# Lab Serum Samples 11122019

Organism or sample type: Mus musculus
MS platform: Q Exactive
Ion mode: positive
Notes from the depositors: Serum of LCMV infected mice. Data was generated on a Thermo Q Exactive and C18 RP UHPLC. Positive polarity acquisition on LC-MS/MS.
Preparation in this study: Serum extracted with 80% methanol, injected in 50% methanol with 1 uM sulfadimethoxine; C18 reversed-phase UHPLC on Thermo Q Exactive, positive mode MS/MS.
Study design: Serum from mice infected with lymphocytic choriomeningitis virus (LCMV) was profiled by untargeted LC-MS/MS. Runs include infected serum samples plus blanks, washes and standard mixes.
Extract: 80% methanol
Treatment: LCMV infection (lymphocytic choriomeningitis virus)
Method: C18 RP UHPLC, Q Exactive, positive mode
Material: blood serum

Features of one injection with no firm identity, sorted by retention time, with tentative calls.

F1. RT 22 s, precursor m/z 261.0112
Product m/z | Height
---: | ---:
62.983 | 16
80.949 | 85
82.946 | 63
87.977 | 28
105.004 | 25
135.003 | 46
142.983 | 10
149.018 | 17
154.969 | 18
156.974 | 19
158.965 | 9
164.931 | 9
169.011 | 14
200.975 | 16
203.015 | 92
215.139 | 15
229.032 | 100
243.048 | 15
Losses from the precursor: C6H12O6 to 80.949. No confident formula. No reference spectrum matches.

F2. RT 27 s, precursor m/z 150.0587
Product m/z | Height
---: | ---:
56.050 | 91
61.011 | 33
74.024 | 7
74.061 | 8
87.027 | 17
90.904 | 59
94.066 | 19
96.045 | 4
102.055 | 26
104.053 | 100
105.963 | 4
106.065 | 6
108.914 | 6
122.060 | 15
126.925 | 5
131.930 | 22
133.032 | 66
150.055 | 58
Losses from the precursor: NH3 to 133.032, CH2O2 to 104.053, CH4S to 102.055. By mass alone: 102.055 C4H8NO2+, 74.061 C3H8NO+, 74.024 C2H4NO2+. No confident formula. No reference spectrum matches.

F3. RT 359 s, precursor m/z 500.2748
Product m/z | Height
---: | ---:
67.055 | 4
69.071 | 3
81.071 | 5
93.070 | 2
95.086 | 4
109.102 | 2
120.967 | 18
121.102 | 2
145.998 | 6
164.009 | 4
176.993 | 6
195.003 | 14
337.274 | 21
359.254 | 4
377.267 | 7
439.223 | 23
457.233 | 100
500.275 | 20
Tentatively the lipid LPE 18:2 (C23H44NO7P, [M+Na]+). (p = 0.53).
Peak assignments: 67.055 = C5H7+; 81.071 = C6H9+; 145.998 = C2H6NNaO3P+; 164.009 = C2H8NNaO4P+; 176.993 = C3H7NaO5P+; 195.003 = C3H9NaO6P+; 337.274 = C21H37O3+; 377.267 = C21H38NaO4+; 439.223 = C21H37NaO6P+; 457.233 = C21H39NaO7P+; 500.275 = precursor

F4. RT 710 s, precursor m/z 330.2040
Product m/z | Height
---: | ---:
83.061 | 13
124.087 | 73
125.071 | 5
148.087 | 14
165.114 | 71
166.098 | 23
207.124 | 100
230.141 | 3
By mass alone: 166.098 C8H12N3O+, 165.114 C8H13N4+, 124.087 C6H10N3+, 83.061 C4H7N2+. Tentative formulas, best first: C16H24N7O+ (91% of fragment height). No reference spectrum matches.

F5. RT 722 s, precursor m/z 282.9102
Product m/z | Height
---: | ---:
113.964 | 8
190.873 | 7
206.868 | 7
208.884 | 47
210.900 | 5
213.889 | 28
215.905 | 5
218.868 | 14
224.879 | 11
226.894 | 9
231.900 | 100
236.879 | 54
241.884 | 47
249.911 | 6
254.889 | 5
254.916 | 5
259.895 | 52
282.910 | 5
Likely inorganic or metal-containing ion. (p = 0.80)

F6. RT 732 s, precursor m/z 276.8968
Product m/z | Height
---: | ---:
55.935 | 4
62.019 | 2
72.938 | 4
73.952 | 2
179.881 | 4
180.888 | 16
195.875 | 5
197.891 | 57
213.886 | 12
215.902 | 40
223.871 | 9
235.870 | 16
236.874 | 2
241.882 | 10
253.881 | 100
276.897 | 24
Likely inorganic or metal-containing ion. (p = 0.80)
